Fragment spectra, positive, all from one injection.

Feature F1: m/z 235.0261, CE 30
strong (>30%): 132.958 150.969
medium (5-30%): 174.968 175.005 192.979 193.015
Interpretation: Reads as inorganic or metal-containing ion. (p = 0.80) The spectrum may be mixed. Eluted at 7.0 min.

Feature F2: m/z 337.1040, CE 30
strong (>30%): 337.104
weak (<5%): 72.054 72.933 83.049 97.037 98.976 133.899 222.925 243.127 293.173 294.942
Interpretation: Composition C18H18NaO5+; not identified further. This ion alone may not settle the call. Eluted at 6.7 min.

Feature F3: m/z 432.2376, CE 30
strong (>30%): 105.070 [C8H9+]
medium (5-30%): 97.038 102.128 121.065 [C8H9O+] 129.054 [C6H9O3+] 267.122 306.920 387.178
weak (<5%): 119.049 [C8H7O+] 223.200 288.909 394.304
Interpretation: Tentative composition C24H34NO6+. A better scan would help confirm this. (p = 0.78). Eluted at 6.9 min.

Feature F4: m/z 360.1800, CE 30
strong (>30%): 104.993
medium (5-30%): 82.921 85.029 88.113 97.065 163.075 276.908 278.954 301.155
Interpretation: Small ions: 97.065 C6H9O+, 88.113 C5H14N+, 85.029 C4H5O2+. Eluted at 6.8 min.

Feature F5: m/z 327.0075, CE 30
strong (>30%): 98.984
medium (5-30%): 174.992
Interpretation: Tentative composition C9H19Cl3O4P+. (p = 0.80). Eluted at 6.7 min.
Candidates for C9H18Cl3O4P [M+H]+, with the chance of each: Tris(2-chloropropyl) phosphate, CC(Cl)COP(=O)(OCC(C)Cl)OCC(C)Cl: 0.39; Tris(1-chloro-2-propyl)phosphate, CC(CCl)OP(=O)(OC(C)CCl)OC(C)CCl: 0.17; bis(1-chloropropan-2-yl) 2-chloropropyl phosphate, CC(Cl)COP(=O)(OC(C)CCl)OC(C)CCl: 0.06; 1-chloropropan-2-yl bis(2-chloropropyl) phosphate, CC(Cl)COP(=O)(OCC(C)Cl)OC(C)CCl: 0.04; Tris(3-chloropropyl) phosphate, O=P(OCCCCl)(OCCCCl)OCCCCl: 0.04; not listed: 0.30

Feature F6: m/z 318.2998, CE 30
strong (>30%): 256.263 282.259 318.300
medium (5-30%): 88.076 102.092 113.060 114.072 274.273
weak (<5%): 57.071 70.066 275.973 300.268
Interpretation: Composition C18H40NO3+; not identified further. Eluted at 6.9 min.

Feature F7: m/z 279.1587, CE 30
strong (>30%): 149.023 [C8H5O3+]
medium (5-30%): 57.071 [C4H9+] 104.993
Interpretation: Tentatively Dibutyl phthalate, CCCCOC(=O)c1ccccc1C(=O)OCCCC or a related isomer (C16H22O4, [M+H]+). (p = 0.52). Eluted at 6.9 min.
Candidates for C16H22O4 [M+H]+, with the chance of each: Dibutyl phthalate, CCCCOC(=O)c1ccccc1C(=O)OCCCC: 0.52; Diisobutyl phthalate, CC(C)COC(=O)c1ccccc1C(=O)OCC(C)C: 0.15; not listed: 0.33

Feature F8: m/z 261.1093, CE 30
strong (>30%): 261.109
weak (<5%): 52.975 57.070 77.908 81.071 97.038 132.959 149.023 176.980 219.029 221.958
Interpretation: Composition C13H18NaO4+; not identified further. This ion alone may not settle the call. Eluted at 7.0 min.

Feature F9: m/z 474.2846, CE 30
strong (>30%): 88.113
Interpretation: Candidate ion formulas, none certain: C27H40NO6+, score 0.74. Small ions: 88.113 C5H14N+. Eluted at 6.9 min.

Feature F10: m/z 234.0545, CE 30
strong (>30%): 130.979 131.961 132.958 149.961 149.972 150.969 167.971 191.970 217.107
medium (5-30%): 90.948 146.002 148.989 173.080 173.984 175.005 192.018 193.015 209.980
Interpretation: Likely iron adduct ion: FeC8H18O4+. (p = 0.92) The spectrum may be mixed. Eluted at 6.7 min.

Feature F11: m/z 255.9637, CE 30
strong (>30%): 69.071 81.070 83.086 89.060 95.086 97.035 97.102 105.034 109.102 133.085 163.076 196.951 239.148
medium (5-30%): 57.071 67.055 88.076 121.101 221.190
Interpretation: No annotation. The spectrum may be mixed. Eluted at 6.9 min.

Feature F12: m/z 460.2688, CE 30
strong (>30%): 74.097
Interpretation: Candidate ion formulas, none certain: C26H38NO6+, score 0.78. Small ions: 74.097 C4H12N+. Eluted at 6.7 min.

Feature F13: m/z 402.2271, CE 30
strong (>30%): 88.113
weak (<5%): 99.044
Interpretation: Candidate ion formulas, none certain: C23H32NO5+, score 0.85. If C23H32NO5+: main product ions: 99.044 C5H7O2+, 88.113 C5H14N+. Eluted at 6.9 min.

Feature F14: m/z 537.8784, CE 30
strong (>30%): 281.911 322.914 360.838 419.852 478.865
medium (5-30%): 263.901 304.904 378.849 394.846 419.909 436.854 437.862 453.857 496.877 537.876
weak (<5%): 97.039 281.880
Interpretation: Reads as inorganic or metal-containing ion. (p = 0.80). Eluted at 6.8 min.

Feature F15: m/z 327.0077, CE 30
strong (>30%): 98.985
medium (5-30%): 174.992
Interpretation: Tentative composition C9H19Cl3O4P+. Eluted at 6.9 min.

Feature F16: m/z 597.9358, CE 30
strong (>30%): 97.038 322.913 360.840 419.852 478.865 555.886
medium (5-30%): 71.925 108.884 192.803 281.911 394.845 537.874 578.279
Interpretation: Reads as inorganic or metal-containing ion. (p = 0.80). Eluted at 6.8 min.

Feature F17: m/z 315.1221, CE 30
strong (>30%): 149.060 [C9H9O2+]
medium (5-30%): 105.034 [C7H5O+]
Interpretation: Tentatively Diethylene glycol dibenzoate, O=C(OCCOCCOC(=O)c1ccccc1)c1ccccc1 (C18H18O5, [M+H]+). Likely class: Benzene and substituted derivatives. (p = 0.60). Eluted at 6.7 min.
Candidates for C18H18O5 [M+H]+, with the chance of each: Diethylene glycol dibenzoate, O=C(OCCOCCOC(=O)c1ccccc1)c1ccccc1: 0.60; not listed: 0.40

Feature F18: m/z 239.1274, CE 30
strong (>30%): 59.050 [C3H7O+] 105.034 [C7H5O+] 154.964 163.075 [C10H11O2+ (C3H8O2 lost)] 194.996
medium (5-30%): 89.060 [C4H9O2+] 102.128 118.980 134.974 136.954 176.985
weak (<5%): 172.975 196.974
Interpretation: Composition C13H19O4+; not identified further. A better scan would help confirm this. (p = 0.95) The spectrum may be mixed. Eluted at 6.8 min.
Candidates for C13H18O4 [M+H]+, with the chance of each: 1-(2-hydroxypropoxy)propan-2-yl benzoate, CC(O)COCC(C)OC(=O)c1ccccc1: 0.12; 1-(1-hydroxypropan-2-yloxy)propan-2-yl benzoate, CC(CO)OCC(C)OC(=O)c1ccccc1: 0.10; not listed: 0.78

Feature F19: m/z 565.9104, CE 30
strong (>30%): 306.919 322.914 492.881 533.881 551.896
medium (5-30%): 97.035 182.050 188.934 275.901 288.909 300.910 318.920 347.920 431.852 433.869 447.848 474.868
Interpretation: Reads as inorganic or metal-containing ion. (p = 0.80). Eluted at 6.8 min.

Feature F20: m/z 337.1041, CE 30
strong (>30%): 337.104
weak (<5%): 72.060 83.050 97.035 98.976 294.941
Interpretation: Composition C18H18NaO5+; not identified further. This ion alone may not settle the call. Eluted at 6.9 min.

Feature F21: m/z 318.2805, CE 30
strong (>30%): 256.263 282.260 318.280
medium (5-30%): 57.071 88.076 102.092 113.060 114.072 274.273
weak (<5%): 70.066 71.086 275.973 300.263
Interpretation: Neutral losses: 2 H2O to 282.260. Small ions: 113.060 C6H9O2+, 102.092 C5H12NO+, 88.076 C4H10NO+, 71.086 C5H11+. The spectrum may be mixed. Eluted at 6.9 min.

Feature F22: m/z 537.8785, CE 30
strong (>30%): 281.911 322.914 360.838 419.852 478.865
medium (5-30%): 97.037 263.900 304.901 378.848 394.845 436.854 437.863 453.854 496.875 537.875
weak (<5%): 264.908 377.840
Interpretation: Reads as inorganic or metal-containing ion. (p = 0.80). Eluted at 7.0 min.

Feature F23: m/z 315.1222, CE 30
strong (>30%): 149.060 [C9H9O2+]
medium (5-30%): 105.034 [C7H5O+]
Interpretation: Tentatively Diethylene glycol dibenzoate, O=C(OCCOCCOC(=O)c1ccccc1)c1ccccc1 (C18H18O5, [M+H]+). (p = 0.60). Eluted at 6.9 min.
Candidates for C18H18O5 [M+H]+, with the chance of each: Diethylene glycol dibenzoate, O=C(OCCOCCOC(=O)c1ccccc1)c1ccccc1: 0.60; not listed: 0.40

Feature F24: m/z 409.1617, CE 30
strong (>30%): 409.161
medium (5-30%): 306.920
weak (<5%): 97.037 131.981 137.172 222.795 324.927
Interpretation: Composition C22H26NaO6+; not identified further. This ion alone may not settle the call. Eluted at 6.9 min.

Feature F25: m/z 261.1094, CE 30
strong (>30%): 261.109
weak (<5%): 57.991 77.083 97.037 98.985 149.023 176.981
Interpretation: Composition C13H18NaO4+; not identified further. This ion alone may not settle the call. Eluted at 6.8 min.

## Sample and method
Organism or sample type: Mus musculus
Acquired on: Thermo Q Exactive Plus Orbitrap
Study design: Mouse N2A cells lacking Piezo1 were transfected with an empty tdTomato vector (mock), TMEM120A or TMEM120B. Lipid profiles were compared to test whether TMEM120A changes cellular lipid content, which could explain its inhibition of PIEZO2 channels.
Method: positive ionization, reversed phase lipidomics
Material: Neuro2A cells
Time: 48 hours after transfection
Strain: N2A Piezo1 knockout cell line
Sample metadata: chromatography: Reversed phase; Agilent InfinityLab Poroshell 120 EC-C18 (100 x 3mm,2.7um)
Study: Analysis of lipid profiles of N2A-Pz1-KO cells expressing tdTOMATO-vector (mock), TMEM120A, or TMEM120B
